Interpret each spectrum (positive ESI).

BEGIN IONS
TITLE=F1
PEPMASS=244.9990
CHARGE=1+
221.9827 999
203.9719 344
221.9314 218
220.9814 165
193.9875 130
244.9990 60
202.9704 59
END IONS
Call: Likely inorganic or metal-containing ion. RT 33 s.

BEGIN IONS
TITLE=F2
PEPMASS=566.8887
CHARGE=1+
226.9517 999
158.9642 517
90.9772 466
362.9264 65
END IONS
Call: Likely inorganic or metal-containing ion. RT 36 s.

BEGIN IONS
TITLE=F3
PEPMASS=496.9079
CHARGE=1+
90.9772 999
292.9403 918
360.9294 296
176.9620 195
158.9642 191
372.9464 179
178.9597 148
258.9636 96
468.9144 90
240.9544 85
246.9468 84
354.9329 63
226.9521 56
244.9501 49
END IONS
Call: Likely inorganic or metal-containing ion. RT 34 s.

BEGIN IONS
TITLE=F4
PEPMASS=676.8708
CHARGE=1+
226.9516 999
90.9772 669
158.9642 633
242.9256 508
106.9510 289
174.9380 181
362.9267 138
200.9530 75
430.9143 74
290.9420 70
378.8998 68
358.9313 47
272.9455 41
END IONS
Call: Likely inorganic or metal-containing ion. RT 34 s.

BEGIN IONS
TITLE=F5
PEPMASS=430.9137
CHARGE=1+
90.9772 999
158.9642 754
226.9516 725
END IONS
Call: Likely inorganic or metal-containing ion. RT 35 s.

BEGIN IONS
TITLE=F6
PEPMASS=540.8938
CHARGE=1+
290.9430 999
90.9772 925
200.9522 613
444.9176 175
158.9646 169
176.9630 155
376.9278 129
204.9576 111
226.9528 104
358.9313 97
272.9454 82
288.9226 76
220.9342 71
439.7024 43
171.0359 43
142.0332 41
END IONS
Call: Likely inorganic or metal-containing ion. RT 34 s.

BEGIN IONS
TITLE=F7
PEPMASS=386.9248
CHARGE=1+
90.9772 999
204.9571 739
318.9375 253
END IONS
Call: Likely inorganic or metal-containing ion. RT 34 s.

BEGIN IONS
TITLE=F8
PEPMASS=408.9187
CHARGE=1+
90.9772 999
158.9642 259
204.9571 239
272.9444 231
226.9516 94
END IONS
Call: Likely inorganic or metal-containing ion. RT 35 s.

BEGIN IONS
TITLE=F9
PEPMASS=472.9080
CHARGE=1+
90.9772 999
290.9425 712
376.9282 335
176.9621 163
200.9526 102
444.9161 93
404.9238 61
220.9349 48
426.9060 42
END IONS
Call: Likely inorganic or metal-containing ion. RT 34 s.

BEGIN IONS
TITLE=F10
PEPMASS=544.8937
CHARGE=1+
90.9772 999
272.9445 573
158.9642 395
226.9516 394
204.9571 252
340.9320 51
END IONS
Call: Likely inorganic or metal-containing ion. RT 35 s.

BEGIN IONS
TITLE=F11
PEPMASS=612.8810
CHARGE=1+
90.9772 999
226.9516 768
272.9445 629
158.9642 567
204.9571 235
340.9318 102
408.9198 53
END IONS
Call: Likely inorganic or metal-containing ion. RT 35 s.

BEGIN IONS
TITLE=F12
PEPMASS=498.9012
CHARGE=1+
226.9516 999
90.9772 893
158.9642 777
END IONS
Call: Probably not a sample metabolite as such: salt cluster ion, C7H3O10F6Na6+. RT 35 s.

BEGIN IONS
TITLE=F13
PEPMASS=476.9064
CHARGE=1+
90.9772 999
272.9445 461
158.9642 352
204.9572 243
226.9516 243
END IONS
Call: Likely inorganic or metal-containing ion. RT 35 s.

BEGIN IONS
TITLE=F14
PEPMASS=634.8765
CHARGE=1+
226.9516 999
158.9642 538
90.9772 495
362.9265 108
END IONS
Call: Likely inorganic or metal-containing ion. RT 35 s.

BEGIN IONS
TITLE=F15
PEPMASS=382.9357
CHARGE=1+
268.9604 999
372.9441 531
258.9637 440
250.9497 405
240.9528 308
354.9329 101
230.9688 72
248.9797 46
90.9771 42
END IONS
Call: Likely inorganic or metal-containing ion. RT 33 s.

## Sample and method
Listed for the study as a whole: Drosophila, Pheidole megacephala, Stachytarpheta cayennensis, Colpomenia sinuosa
Mass spectrometer: Q Exactive
Latitude and longitude as deposited: 21.64 N, 158.07 W
Extract: methanol-water (7:3)
Method: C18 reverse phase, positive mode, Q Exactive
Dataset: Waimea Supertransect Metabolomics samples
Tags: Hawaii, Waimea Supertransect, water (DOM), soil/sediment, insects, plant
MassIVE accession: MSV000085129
